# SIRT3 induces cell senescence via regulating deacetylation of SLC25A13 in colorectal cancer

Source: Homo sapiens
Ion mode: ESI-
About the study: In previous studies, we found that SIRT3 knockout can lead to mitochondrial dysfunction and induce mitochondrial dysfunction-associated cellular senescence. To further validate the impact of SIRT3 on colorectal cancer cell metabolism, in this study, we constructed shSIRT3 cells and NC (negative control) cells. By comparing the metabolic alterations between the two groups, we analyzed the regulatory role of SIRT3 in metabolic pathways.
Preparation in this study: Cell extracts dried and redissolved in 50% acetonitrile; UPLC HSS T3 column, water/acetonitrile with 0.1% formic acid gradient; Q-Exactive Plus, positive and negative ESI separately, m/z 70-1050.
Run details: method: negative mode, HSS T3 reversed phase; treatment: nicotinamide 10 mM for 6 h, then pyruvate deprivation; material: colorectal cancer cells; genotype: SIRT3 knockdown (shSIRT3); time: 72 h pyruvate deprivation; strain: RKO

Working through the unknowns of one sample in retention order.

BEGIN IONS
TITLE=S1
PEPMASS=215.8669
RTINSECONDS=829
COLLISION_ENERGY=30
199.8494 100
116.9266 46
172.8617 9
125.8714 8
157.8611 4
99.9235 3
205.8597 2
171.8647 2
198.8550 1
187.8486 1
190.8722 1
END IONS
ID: Reads as inorganic or metal-containing ion.

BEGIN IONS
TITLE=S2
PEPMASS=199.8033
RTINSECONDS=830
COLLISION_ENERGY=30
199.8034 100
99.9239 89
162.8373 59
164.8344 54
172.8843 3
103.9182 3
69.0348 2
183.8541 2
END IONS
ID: Reads as inorganic or metal-containing ion.

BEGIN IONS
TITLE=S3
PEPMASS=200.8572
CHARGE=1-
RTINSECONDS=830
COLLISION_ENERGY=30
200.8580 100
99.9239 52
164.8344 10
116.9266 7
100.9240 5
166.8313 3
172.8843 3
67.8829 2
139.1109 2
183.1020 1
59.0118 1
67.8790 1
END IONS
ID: Reads as inorganic or metal-containing ion.

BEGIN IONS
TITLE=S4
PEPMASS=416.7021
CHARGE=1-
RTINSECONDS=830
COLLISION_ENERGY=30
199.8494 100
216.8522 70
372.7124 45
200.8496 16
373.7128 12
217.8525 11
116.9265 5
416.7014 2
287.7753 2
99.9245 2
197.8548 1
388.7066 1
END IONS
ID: Reads as inorganic or metal-containing ion.

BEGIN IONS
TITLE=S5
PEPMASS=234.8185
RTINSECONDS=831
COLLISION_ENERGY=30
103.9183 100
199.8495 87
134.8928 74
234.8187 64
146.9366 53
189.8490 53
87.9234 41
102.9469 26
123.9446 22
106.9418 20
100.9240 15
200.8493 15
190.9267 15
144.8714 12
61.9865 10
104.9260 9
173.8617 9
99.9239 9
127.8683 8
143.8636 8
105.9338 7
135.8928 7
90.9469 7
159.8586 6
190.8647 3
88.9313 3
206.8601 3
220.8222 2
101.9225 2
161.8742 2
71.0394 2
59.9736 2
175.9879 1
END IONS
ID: Reads as inorganic or metal-containing ion.

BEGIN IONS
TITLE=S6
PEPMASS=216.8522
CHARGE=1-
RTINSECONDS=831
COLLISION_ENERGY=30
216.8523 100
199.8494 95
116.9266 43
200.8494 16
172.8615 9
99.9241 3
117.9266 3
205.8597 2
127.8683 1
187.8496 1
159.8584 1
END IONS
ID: Reads as inorganic or metal-containing ion.

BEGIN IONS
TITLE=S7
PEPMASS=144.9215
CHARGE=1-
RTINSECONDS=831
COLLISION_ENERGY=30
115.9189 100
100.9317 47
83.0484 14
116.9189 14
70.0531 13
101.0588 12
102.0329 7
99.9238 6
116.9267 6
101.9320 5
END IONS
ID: Reads as inorganic or metal-containing ion.

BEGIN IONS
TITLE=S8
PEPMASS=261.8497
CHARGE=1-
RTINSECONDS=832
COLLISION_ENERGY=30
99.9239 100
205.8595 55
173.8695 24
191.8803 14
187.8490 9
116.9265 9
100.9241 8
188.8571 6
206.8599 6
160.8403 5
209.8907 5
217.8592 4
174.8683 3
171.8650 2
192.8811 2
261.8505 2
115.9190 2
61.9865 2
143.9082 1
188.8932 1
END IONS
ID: Reads as inorganic or metal-containing ion.

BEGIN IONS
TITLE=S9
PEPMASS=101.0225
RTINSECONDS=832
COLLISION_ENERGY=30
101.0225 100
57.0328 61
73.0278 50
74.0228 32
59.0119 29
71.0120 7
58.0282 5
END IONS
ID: Mass differences fit CO to 73.0278, C2H2O to 59.0119, CO2 to 57.0328. No formula scored well. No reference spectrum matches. The spectrum may be mixed.

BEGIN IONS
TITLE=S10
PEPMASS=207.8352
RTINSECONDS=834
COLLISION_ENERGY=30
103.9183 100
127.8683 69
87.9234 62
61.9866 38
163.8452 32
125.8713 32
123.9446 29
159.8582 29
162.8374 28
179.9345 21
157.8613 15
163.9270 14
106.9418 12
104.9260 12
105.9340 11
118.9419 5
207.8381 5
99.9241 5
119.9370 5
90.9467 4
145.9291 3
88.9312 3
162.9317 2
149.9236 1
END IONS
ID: Reads as inorganic or metal-containing ion. The spectrum may be mixed.

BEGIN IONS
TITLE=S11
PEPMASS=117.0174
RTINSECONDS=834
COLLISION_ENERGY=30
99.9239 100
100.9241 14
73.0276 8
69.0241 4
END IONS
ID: Reads as inorganic or metal-containing ion. This scan alone may not settle the call. The spectrum may be mixed.

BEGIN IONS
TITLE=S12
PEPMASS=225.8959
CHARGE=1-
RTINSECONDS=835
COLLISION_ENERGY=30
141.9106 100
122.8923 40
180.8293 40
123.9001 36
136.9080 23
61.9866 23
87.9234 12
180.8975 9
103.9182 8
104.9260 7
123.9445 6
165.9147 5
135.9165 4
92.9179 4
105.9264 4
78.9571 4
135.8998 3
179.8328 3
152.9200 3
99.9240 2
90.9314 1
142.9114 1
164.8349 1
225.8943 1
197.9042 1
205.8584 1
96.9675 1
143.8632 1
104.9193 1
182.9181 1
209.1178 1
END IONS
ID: Reads as inorganic or metal-containing ion.

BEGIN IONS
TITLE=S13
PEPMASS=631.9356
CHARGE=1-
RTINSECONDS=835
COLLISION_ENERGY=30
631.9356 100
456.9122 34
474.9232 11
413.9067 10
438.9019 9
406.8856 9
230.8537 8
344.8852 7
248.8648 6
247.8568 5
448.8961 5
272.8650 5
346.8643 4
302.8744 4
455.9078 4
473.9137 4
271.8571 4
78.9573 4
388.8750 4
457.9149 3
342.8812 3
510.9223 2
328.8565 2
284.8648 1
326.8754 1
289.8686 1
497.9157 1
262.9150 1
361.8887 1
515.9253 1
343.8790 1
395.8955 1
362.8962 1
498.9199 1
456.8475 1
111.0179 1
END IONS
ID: Reads as inorganic or metal-containing ion.

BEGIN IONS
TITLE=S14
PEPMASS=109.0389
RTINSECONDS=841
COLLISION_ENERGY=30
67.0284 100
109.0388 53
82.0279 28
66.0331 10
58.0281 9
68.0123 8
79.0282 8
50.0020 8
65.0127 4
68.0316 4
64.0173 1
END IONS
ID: Mass differences fit HCN to 82.0279, C2H2O to 67.0284, HNCO to 66.0331. No formula scored well. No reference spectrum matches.

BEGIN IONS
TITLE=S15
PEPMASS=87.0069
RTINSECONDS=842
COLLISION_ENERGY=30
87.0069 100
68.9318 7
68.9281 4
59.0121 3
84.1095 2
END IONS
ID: Reads as inorganic or metal-containing ion.
